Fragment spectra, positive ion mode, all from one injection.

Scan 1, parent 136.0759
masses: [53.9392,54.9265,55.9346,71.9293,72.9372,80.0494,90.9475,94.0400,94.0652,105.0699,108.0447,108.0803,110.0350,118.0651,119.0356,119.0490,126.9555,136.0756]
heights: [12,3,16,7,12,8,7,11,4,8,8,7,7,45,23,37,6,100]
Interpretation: The ion is C8H10NO+. May be an in-source fragment. Eluted at 1.2 min.

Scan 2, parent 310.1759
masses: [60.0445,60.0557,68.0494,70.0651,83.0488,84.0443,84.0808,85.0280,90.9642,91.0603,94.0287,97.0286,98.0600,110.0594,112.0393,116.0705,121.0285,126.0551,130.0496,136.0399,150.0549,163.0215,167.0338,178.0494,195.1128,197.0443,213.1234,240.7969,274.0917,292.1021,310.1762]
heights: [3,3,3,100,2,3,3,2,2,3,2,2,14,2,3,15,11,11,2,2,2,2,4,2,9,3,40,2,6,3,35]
ann: [null,null,null,"C4H8N+",null,null,null,null,null,null,null,null,"C5H8NO+",null,null,"C5H10NO2+","C7H5O2+","C6H8NO2+",null,null,null,null,"C8H7O4+",null,"C10H15N2O2+",null,"C10H17N2O3+",null,null,null,"C15H24N3O4+ precursor"]
Interpretation: [M+H]+ of C15H23N3O4; probably Pro-Pro-Pro, O=C(O)C1CCCN1C(=O)C1CCCN1C(=O)C1CCCN1 or a near isomer. Likely class: Polypeptides. Confidence 0.77. Eluted at 1.2 min.
Structure candidates for C15H23N3O4 [M+H]+, most likely first: Pro-Pro-Pro, O=C(O)C1CCCN1C(=O)C1CCCN1C(=O)C1CCCN1 77%; not listed 23%

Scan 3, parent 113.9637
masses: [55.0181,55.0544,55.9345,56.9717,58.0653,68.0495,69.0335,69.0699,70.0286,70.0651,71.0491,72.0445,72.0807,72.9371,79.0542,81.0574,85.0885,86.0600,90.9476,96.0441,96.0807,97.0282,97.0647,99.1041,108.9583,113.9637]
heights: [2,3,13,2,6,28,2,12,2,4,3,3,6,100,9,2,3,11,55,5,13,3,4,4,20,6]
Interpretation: Likely iron adduct ion: FeC2H4NO+. Confidence 0.97. Eluted at 1.2 min.

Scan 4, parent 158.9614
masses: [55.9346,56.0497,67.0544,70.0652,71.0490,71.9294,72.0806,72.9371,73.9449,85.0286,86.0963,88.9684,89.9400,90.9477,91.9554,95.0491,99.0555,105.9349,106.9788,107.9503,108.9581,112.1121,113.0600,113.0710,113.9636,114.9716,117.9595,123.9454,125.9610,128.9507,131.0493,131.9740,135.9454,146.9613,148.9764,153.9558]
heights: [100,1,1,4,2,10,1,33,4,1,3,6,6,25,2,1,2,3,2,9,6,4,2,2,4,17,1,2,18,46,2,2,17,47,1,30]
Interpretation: Reads as inorganic or metal-containing ion. Confidence 0.80. Eluted at 1.2 min.

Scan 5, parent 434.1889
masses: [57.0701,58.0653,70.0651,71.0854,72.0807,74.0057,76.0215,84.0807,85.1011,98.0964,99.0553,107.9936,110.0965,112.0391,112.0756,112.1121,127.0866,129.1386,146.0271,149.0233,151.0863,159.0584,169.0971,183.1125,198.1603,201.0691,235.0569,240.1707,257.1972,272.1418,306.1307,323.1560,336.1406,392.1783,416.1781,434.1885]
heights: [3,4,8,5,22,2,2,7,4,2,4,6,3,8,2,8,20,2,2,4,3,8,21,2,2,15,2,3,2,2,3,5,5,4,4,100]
ann: ["C4H9+","C3H8N+","C4H8N+","C5H11+","C4H10N+","C2H4NS+","C2H6NS+","C5H10N+","C6H13+","C6H12N+","C4H7N2O+","C2H6NS2+","C7H12N+","C5H6NO2+","C6H10NO+","C7H14N+","C6H11N2O+","C7H17N2+","C5H8NO2S+","C8H5O3+","C8H11N2O+","C6H11N2OS+","C8H13N2O2+","C9H15N2O2+","C10H20N3O+",null,null,"C12H22N3O2+","C12H25N4O2+","C12H22N3O2S+","C12H24N3O2S2+","C12H27N4O2S2+","C13H26N3O3S2+","C15H30N5O3S2+","C17H30N5O3S2+","C17H32N5O4S2+ precursor"]
Interpretation: Tentative composition C17H32N5O4S2+. Confidence 0.64. Eluted at 1.2 min.

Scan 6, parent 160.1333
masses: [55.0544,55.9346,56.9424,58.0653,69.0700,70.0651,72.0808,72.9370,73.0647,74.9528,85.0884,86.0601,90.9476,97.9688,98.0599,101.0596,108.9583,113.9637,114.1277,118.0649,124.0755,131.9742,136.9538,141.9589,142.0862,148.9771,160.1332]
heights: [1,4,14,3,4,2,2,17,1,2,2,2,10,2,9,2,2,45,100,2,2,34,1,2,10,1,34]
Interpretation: The ion is C8H18NO2+. Eluted at 1.3 min.

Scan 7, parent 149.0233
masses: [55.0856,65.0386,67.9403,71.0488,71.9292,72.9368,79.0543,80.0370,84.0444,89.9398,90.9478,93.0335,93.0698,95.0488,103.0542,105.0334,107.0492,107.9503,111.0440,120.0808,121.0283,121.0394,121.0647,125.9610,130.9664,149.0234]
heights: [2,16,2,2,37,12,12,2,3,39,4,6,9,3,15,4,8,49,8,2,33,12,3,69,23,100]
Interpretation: Reads as inorganic or metal-containing ion. Confidence 0.80. Eluted at 1.3 min.

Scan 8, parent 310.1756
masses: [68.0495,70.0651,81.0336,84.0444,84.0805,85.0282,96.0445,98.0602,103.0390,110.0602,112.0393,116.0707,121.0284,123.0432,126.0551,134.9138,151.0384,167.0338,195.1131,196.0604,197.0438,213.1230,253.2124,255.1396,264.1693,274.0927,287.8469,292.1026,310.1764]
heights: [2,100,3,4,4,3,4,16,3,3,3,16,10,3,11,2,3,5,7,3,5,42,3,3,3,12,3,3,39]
ann: [null,"C4H8N+",null,"C4H6NO+",null,null,null,"C5H8NO+",null,null,null,"C5H10NO2+","C7H5O2+",null,"C6H8NO2+",null,null,"C8H7O4+","C10H15N2O2+",null,null,"C10H17N2O3+",null,null,null,null,null,null,"C15H24N3O4+ precursor"]
Interpretation: [M+H]+ of C15H23N3O4; probably Pro-Pro-Pro, O=C(O)C1CCCN1C(=O)C1CCCN1C(=O)C1CCCN1 or a near isomer. Likely class: Polypeptides. Confidence 0.76. Eluted at 1.3 min.
Structure candidates for C15H23N3O4 [M+H]+, most likely first: Pro-Pro-Pro, O=C(O)C1CCCN1C(=O)C1CCCN1C(=O)C1CCCN1 76%; not listed 24%

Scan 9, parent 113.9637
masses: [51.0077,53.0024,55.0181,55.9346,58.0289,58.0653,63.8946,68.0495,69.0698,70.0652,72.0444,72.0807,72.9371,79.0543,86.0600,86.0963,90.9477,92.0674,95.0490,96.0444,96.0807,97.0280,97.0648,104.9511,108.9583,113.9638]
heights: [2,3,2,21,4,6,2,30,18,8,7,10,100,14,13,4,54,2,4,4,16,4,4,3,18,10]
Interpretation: Likely iron adduct ion: FeC2H4NO+. Confidence 0.97. Eluted at 1.3 min.

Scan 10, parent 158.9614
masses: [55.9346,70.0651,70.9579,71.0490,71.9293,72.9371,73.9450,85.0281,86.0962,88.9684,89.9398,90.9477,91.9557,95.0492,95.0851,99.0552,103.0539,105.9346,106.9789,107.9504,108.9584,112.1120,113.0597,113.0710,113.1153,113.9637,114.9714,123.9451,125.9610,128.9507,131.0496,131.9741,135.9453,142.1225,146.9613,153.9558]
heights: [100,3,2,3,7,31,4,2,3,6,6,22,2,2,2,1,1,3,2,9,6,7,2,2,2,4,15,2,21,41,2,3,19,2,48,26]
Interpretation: Reads as inorganic or metal-containing ion. Confidence 0.80. Eluted at 1.3 min.

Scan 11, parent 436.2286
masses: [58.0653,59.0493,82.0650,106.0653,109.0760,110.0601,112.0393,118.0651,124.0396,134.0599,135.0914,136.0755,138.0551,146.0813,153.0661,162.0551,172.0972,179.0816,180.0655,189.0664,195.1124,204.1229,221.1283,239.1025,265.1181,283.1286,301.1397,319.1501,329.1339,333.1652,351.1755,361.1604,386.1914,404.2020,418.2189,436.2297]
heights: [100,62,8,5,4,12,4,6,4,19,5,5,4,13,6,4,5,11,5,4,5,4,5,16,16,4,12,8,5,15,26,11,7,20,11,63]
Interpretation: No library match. Tentative formulas, best first: C18H34N3O9+ (score 0.44, explains 95%). Losses from the precursor: H2O to 418.2189, CH4O to 404.2020. Fragments with one fitting formula: 153.0661 C7H9N2O2+, 146.0813 C6H12NO3+, 118.0651 C8H8N+, 110.0601 C6H8NO+, 82.0650 C5H8N+, 59.0493 C3H7O+, 58.0653 C3H8N+. Eluted at 1.3 min.

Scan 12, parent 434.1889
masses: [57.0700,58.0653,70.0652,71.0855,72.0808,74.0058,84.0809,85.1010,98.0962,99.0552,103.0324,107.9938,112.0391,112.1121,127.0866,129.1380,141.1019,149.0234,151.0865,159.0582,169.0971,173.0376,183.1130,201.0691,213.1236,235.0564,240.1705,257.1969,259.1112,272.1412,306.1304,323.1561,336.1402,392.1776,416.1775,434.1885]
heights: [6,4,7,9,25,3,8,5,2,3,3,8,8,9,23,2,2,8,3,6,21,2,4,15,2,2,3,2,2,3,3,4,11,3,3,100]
ann: ["C4H9+","C3H8N+","C4H8N+","C5H11+","C4H10N+","C2H4NS+","C5H10N+","C6H13+","C6H12N+","C4H7N2O+","C3H7N2S+","C2H6NS2+","C5H6NO2+","C7H14N+","C6H11N2O+","C7H17N2+","C7H13N2O+","C8H5O3+","C8H11N2O+","C6H11N2OS+","C8H13N2O2+",null,"C9H15N2O2+",null,"C10H17N2O3+","C8H15N2O2S2+","C12H22N3O2+","C12H25N4O2+","C11H19N2O3S+",null,"C12H24N3O2S2+","C12H27N4O2S2+","C13H26N3O3S2+","C15H30N5O3S2+","C17H30N5O3S2+","C17H32N5O4S2+ precursor"]
Interpretation: Tentative composition C17H32N5O4S2+. Confidence 0.64. Eluted at 1.3 min.

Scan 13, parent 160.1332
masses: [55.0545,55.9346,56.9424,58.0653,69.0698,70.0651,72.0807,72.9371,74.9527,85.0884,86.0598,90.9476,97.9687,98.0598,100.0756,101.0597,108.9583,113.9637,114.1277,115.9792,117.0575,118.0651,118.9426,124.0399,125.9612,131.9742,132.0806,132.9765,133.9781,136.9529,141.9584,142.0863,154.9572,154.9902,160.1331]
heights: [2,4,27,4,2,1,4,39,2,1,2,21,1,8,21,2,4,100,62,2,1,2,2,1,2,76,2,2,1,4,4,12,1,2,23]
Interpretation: The ion is C8H18NO2+. Some main peaks are unassigned, so the spectrum may be mixed. Eluted at 1.3 min.

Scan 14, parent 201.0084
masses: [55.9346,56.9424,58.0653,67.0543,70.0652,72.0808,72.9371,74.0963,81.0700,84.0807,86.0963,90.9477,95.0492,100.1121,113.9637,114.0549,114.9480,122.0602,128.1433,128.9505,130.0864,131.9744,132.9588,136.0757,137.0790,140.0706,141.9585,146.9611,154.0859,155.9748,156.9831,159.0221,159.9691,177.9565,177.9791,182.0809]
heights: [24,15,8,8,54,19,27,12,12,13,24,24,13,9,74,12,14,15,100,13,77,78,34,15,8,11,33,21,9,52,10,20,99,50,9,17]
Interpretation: Likely iron adduct ion: FeC6H11NO3+. Confidence 0.95. Eluted at 1.3 min.

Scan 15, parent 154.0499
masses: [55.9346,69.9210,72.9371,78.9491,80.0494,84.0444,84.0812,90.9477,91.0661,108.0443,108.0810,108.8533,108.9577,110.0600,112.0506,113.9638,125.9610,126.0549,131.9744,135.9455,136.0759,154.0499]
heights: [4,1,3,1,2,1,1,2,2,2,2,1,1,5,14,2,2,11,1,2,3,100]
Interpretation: The ion is C7H8NO3+. Eluted at 1.3 min.

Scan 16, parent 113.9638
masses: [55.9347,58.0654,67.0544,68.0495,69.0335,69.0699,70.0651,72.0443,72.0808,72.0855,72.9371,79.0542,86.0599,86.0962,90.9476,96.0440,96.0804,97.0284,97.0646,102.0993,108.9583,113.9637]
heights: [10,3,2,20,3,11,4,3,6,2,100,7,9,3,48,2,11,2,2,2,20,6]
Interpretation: Likely iron adduct ion: FeC2H4NO+. Confidence 0.97. Eluted at 1.4 min.

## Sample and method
Organism or sample type: Mus musculus
Instrument: Q Exactive
Material: feces
Genotype: Baat knockout
Extract: 70% methanol
Study: BAAT knockout mouse metabolome
Keywords: Mouse, bile acid, BAAT
